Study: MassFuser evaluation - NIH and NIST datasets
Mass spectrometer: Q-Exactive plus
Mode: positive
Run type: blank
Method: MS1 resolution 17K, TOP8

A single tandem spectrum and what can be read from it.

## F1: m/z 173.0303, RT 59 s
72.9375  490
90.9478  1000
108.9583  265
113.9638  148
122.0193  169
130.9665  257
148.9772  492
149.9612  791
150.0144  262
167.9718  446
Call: Reads as inorganic or metal-containing ion. Estimated probability 0.80.
